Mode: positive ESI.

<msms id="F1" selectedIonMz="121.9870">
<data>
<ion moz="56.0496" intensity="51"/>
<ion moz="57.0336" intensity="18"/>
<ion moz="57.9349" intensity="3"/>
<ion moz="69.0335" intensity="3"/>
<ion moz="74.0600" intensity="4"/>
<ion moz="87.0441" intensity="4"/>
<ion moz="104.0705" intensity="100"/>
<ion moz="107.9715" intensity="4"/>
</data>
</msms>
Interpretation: Reads as inorganic or metal-containing ion. A better scan would help confirm this. Estimated probability 0.70. Retention 1118 s.

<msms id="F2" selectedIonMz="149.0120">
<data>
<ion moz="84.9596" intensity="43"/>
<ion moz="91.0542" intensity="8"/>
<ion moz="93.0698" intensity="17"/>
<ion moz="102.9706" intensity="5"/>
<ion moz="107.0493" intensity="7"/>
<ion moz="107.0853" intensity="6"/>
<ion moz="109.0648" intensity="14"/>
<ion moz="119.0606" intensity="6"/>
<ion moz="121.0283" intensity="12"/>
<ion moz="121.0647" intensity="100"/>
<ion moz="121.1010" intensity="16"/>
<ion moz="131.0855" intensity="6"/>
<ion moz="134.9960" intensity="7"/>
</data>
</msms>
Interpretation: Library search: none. No confident formula. Retention 1119 s.

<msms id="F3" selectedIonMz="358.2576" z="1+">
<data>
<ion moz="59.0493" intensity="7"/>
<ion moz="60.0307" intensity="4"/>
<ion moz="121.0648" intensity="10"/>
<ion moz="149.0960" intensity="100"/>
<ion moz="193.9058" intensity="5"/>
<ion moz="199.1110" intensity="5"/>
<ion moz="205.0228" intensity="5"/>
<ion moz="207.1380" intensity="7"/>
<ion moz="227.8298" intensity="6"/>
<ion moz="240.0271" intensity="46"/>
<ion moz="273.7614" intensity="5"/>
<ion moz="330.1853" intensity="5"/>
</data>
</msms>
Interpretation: Ion formula probably C19H36NO5+. A better scan would help confirm this. Estimated probability 0.71. Retention 1120 s.
Fragment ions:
149.0960: C10H13O+
121.0648: C8H9O+
59.0493: C3H7O+

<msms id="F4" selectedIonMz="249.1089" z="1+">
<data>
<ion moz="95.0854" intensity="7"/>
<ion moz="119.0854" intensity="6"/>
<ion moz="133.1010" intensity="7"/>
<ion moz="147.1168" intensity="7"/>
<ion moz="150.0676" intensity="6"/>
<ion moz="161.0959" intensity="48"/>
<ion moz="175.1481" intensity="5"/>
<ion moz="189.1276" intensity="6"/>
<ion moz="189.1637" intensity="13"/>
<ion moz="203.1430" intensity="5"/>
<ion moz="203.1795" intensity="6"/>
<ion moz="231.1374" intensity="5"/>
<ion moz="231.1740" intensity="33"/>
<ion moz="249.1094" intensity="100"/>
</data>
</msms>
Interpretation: Ion C12H18NaO4+, likely [M+Na]+ of C12H18O4; structure open. Another ion of the same compound would help confirm this. Estimated probability 0.74. Retention 1120 s.
Fragment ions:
249.1094: precursor
161.0959: C11H13O+
150.0676: C9H10O2+•
147.1168: C11H15+
133.1010: C10H13+
119.0854: C9H11+
95.0854: C7H11+

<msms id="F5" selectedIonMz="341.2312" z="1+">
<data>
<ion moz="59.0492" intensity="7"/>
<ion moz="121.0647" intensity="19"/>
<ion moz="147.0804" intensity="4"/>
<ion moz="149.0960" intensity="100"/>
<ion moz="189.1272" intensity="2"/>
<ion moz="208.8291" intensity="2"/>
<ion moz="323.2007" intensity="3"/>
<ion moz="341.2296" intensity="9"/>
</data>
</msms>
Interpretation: Ion formula probably C19H33O5+. Estimated probability 0.69. Retention 1121 s.
Fragment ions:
341.2296: precursor
149.0960: C10H13O+
147.0804: C10H11O+
121.0647: C8H9O+
59.0492: C3H7O+

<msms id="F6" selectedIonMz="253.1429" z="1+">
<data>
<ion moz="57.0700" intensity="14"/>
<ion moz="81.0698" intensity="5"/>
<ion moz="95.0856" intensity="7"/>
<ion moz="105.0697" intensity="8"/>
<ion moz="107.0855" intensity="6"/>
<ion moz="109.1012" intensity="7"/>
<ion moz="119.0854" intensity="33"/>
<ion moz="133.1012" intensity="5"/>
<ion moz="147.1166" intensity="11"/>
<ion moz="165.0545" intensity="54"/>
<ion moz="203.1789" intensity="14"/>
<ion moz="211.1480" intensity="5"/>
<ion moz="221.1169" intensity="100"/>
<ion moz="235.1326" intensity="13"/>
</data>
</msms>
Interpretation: Ion C14H21O4+, likely [M+H]+ of C14H20O4; structure open. Estimated probability 0.82. Retention 1123 s.
Fragment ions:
235.1326: C14H19O3+
221.1169: C13H17O3+
165.0545: C9H9O3+
147.1166: C11H15+
133.1012: C10H13+
119.0854: C9H11+
109.1012: C8H13+
107.0855: C8H11+
105.0697: C8H9+
95.0856: C7H11+
81.0698: C6H9+
57.0700: C4H9+

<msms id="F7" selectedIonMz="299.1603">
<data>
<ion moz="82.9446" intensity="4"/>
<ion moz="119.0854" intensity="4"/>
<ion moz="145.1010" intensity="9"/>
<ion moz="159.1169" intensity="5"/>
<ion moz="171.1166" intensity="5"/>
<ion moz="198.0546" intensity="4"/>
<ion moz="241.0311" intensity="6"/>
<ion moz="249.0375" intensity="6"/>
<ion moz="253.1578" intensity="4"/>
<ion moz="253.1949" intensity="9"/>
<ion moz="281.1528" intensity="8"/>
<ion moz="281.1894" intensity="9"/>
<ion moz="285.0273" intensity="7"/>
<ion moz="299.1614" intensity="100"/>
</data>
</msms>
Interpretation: Ion formula probably C14H23N2O5+. This spectrum alone may not be enough to confirm it. Retention 1125 s.

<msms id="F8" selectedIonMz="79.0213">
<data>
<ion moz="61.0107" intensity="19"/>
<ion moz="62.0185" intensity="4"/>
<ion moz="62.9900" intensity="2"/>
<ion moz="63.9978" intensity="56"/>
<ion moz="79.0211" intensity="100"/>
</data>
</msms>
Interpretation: [M+H]+ of C2H6OS: Dimethyl sulfoxide, C[S+](C)[O-]. Estimated probability 0.90. Retention 1125 s.
Fragment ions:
79.0211: precursor
61.0107: C2H5S+
Structure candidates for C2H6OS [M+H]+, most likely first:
Dimethyl sulfoxide, C[S+](C)[O-]: 0.90
something else: 0.10

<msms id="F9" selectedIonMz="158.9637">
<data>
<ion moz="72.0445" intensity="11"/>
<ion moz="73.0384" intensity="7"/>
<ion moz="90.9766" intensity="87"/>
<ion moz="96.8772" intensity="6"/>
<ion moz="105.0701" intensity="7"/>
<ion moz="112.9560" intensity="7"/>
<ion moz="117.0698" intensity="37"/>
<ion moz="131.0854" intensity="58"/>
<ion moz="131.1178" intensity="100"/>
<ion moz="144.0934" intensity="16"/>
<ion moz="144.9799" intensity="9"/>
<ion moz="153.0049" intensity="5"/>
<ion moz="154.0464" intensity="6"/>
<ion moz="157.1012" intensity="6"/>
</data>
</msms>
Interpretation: Reads as inorganic or metal-containing ion. A better scan would help confirm this. Estimated probability 0.77. Retention 1126 s.

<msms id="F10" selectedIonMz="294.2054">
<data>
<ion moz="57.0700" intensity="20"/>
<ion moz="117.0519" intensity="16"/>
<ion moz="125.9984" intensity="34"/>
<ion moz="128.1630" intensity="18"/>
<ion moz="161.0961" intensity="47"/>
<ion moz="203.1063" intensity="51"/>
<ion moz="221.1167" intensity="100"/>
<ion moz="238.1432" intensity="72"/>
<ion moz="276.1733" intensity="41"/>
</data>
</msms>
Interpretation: Ion formula probably C17H28NO3+. Estimated probability 0.51. Retention 1126 s.
Fragment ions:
276.1733: C17H24O3+•
238.1432: C13H20NO3+
221.1167: C13H17O3+
161.0961: C11H13O+
57.0700: C4H9+

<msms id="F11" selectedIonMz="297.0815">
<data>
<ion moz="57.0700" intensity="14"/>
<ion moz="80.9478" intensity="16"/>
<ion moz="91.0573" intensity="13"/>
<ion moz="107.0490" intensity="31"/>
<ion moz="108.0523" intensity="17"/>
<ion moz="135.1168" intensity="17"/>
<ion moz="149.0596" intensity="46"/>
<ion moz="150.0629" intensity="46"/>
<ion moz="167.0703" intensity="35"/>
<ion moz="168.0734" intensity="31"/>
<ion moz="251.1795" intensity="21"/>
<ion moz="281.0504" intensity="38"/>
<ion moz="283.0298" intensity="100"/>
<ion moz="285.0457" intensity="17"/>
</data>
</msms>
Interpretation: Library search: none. No confident formula. Fragments with one fitting formula: 57.0700 C4H9+. Retention 1128 s.

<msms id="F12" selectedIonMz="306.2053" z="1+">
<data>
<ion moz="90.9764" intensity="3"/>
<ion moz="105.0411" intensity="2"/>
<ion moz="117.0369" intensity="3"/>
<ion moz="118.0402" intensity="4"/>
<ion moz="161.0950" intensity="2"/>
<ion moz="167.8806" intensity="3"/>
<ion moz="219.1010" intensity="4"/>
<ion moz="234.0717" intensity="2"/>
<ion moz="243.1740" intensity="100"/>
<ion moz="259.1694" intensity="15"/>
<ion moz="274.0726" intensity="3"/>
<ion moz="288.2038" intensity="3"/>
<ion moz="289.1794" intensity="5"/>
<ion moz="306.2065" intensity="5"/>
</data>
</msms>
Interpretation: Ion C18H28NO3+, likely [M+NH4]+ of C18H24O3; structure open. Estimated probability 0.75. Retention 1128 s.
Fragment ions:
306.2065: precursor
289.1794: C18H25O3+
259.1694: C17H23O2+
243.1740: C17H23O+

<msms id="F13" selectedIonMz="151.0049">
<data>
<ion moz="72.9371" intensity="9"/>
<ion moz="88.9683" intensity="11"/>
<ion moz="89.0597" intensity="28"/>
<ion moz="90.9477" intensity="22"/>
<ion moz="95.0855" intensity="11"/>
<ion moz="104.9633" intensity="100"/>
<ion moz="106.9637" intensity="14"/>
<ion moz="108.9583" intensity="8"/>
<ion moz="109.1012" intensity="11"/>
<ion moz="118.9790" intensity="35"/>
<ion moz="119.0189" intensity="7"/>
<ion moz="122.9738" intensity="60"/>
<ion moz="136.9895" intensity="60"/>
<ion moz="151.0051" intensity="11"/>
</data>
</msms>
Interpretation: Reads as inorganic or metal-containing ion. Estimated probability 0.80. Retention 1129 s.

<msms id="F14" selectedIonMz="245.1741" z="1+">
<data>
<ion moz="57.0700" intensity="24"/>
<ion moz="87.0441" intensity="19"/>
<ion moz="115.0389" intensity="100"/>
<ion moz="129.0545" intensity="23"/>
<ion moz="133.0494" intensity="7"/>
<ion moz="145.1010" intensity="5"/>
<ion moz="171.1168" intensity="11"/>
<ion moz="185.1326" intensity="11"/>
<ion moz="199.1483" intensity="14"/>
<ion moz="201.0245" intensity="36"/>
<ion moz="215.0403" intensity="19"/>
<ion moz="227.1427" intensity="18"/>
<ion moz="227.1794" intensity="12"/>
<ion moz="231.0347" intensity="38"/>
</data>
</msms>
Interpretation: Ion C13H25O4+, likely [M+H]+ of C13H24O4; structure open. Class: Fatty Acyls. A better scan would help confirm this. Estimated probability 0.75. Retention 1129 s.
Fragment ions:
145.1010: C11H13+
133.0494: C5H9O4+
129.0545: C6H9O3+
115.0389: C5H7O3+
87.0441: C4H7O2+
57.0700: C4H9+

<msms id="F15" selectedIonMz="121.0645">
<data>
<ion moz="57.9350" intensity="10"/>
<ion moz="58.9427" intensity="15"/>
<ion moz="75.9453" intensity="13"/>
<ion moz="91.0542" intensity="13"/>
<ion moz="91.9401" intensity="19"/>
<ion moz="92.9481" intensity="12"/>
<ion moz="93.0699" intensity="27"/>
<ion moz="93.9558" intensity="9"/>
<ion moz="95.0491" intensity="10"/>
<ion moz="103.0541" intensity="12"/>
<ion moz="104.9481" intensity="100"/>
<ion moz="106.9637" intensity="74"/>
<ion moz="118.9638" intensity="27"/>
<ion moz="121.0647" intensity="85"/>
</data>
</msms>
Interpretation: Ion formula probably C8H9O+. Some main peaks are unassigned, so the spectrum may be mixed. Retention 1129 s.

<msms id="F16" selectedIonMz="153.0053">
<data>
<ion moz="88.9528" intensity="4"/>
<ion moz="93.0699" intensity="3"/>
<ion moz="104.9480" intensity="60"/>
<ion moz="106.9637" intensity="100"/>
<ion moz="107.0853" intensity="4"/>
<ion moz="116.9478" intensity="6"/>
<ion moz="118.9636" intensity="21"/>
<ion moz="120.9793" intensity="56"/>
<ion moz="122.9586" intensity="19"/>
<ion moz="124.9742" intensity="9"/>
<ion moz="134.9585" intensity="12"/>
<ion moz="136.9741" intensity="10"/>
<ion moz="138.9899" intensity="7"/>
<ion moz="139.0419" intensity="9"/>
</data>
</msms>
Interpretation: Reads as inorganic or metal-containing ion. Estimated probability 0.80. Retention 1131 s.

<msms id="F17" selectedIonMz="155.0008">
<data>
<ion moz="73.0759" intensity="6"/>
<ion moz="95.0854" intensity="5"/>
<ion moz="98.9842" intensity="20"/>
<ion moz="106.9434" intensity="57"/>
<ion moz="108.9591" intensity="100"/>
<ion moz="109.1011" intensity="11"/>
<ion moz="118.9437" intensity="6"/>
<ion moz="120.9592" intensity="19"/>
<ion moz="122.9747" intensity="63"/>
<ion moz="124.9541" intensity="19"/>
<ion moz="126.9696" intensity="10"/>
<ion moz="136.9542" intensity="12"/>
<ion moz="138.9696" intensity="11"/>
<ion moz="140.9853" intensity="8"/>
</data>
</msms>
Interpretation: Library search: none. No confident formula. Mass differences fit C2H4 to 126.9696, CH4O to 122.9747, C2H6O to 108.9591. Retention 1132 s.

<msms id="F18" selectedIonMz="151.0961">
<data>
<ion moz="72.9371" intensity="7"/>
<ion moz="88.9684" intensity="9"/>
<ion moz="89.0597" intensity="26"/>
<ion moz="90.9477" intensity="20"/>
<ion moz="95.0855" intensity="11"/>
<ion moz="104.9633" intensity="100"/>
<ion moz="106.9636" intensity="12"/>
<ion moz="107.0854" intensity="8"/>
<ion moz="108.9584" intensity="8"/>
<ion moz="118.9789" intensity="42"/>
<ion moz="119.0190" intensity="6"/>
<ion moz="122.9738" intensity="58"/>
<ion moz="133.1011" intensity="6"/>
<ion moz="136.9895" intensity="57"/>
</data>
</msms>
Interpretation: Ion C6H15O4+, likely [M+H]+ of C6H14O4; structure open. Some main peaks are unassigned, so the spectrum may be mixed. Retention 1133 s.

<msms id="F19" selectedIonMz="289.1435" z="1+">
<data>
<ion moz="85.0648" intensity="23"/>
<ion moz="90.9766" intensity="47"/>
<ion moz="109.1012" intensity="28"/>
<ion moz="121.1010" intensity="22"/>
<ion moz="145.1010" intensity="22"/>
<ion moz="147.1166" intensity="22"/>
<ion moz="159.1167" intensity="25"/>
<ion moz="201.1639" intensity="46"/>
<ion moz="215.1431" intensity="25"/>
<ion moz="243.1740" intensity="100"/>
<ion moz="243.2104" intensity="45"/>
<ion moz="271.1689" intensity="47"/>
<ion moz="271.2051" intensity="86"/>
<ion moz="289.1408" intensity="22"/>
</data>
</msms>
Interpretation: Ion formula probably C17H21O4+. This spectrum alone may not be enough to confirm it. Estimated probability 0.53. Retention 1133 s.
Fragment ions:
289.1408: precursor
215.1431: C15H19O+
201.1639: C15H21+
159.1167: C12H15+
147.1166: C11H15+
145.1010: C11H13+
121.1010: C9H13+
109.1012: C8H13+
85.0648: C5H9O+

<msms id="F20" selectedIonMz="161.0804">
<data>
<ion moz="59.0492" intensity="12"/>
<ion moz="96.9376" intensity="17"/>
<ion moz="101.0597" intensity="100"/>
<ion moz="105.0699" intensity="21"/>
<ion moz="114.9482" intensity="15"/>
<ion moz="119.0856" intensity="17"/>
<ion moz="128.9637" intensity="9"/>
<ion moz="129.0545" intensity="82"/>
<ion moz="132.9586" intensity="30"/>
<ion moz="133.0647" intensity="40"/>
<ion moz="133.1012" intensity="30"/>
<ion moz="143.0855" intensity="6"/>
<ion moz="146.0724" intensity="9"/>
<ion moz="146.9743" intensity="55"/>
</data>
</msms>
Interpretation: Ion C7H13O4+, likely [M+H]+ of C7H12O4; structure open. Retention 1133 s.

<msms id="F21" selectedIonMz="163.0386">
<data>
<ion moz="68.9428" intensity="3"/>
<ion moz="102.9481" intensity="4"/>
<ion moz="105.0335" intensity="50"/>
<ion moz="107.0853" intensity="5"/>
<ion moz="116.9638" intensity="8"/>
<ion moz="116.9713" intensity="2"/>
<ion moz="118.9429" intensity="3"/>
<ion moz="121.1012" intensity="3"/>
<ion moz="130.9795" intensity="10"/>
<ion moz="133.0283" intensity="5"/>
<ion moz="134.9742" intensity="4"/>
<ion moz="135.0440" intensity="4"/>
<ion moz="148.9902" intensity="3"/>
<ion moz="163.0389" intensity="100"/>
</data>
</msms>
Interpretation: Ion formula probably C9H7O3+. Estimated probability 0.78. Retention 1133 s.
Fragment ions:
163.0389: precursor
135.0440: C8H7O2+
133.0283: C8H5O2+
105.0335: C7H5O+

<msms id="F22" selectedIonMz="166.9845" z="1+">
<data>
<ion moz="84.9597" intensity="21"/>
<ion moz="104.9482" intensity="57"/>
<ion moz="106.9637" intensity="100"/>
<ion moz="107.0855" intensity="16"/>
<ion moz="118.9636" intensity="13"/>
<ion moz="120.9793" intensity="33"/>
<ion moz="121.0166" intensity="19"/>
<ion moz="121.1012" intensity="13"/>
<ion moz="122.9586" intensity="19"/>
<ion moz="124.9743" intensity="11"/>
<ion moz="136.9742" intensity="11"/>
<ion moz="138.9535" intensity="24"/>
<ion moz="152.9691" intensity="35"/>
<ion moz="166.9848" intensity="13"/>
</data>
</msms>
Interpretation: Reads as inorganic or metal-containing ion. Estimated probability 0.80. Retention 1134 s.

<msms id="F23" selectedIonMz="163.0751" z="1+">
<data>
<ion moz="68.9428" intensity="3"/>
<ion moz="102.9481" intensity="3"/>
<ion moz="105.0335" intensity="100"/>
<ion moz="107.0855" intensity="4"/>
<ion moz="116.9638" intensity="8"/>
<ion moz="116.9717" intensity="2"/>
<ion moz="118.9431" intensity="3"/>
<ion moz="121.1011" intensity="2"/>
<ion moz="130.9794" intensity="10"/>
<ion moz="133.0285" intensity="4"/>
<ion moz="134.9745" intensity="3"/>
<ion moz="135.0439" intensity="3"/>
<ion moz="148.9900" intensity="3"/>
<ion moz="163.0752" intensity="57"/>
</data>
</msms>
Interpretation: Ion C10H11O2+, likely [M+H]+ of C10H10O2; structure open. Estimated probability 0.84. Retention 1134 s.
Fragment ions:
163.0752: precursor
105.0335: C7H5O+
Structure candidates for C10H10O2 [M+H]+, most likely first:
3-methyl-2,4-benzodioxepine, CC1OC=c2ccccc2=CO1: 0.16
Benzoylacetone, CC(=O)CC(=O)c1ccccc1: 0.14
Allyl benzoate, C=CCOC(=O)c1ccccc1: 0.13
something else: 0.57

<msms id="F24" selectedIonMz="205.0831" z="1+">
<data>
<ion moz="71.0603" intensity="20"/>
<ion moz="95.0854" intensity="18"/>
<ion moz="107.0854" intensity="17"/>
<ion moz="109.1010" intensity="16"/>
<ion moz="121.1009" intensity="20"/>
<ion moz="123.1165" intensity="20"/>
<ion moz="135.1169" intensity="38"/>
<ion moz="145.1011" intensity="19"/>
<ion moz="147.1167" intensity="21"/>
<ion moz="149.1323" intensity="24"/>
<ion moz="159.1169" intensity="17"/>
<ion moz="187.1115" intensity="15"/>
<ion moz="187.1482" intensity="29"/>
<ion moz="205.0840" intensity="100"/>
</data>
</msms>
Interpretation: Ion formula probably C10H14NaO3+. This spectrum alone may not be enough to confirm it. Retention 1135 s.

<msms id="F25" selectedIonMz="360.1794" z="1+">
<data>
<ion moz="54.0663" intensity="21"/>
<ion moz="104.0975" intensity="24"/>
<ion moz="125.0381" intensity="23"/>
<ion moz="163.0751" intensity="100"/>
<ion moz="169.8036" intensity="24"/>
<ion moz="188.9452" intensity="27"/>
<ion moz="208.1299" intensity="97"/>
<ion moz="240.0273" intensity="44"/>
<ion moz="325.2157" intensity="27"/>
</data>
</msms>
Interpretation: Ion formula probably C20H26NO5+. A better scan would help confirm this. Estimated probability 0.81. Retention 1136 s.
Fragment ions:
163.0751: C10H11O2+

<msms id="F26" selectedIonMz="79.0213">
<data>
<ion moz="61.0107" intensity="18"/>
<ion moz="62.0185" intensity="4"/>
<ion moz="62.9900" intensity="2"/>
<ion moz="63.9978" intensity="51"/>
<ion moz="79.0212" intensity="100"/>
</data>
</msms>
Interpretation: [M+H]+ of C2H6OS: Dimethyl sulfoxide, C[S+](C)[O-]. Estimated probability 0.90. Retention 1137 s.
Fragment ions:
79.0212: precursor
61.0107: C2H5S+
Structure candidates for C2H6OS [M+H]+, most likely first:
Dimethyl sulfoxide, C[S+](C)[O-]: 0.90
something else: 0.10

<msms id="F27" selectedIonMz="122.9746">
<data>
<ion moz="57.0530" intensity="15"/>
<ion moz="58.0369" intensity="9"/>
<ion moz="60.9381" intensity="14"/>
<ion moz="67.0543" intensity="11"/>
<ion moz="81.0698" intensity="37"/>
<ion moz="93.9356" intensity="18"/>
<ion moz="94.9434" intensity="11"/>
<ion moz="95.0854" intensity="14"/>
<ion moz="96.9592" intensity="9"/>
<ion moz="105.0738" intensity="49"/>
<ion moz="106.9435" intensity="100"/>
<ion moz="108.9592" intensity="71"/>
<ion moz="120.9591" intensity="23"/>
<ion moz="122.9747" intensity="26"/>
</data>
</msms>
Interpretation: Reads as inorganic or metal-containing ion. Estimated probability 0.80. Retention 1138 s.

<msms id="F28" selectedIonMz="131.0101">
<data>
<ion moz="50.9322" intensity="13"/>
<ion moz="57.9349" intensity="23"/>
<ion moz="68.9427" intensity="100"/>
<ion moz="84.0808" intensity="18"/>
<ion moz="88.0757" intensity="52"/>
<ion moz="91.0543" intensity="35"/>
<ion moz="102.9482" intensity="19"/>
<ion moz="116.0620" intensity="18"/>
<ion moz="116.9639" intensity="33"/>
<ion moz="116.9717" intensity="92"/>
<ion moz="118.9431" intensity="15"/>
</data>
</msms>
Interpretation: Reads as inorganic or metal-containing ion. Estimated probability 0.80. Retention 1140 s.

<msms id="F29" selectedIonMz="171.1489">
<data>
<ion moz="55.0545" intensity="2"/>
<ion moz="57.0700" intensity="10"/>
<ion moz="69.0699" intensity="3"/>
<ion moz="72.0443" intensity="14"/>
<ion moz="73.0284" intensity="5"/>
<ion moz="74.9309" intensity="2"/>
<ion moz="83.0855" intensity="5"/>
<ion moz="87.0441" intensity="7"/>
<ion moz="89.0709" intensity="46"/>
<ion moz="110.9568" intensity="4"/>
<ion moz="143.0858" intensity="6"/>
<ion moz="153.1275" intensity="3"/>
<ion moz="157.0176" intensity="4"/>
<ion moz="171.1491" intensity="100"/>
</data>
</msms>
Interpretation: [M+H]+ of C9H18N2O; a weak lead is 3-Cyclohexyl-1,1-dimethylurea, CN(C)C(=O)NC1CCCCC1 or something close to it. Estimated probability 0.57. Retention 1142 s.
Fragment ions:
171.1491: precursor
89.0709: C3H9N2O+
83.0855: C6H11+
72.0443: C3H6NO+
69.0699: C5H9+
57.0700: C4H9+
55.0545: C4H7+
Structure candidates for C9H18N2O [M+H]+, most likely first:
3-Cyclohexyl-1,1-dimethylurea, CN(C)C(=O)NC1CCCCC1: 0.25
something else: 0.75

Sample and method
MS platform: Q Exactive HF
This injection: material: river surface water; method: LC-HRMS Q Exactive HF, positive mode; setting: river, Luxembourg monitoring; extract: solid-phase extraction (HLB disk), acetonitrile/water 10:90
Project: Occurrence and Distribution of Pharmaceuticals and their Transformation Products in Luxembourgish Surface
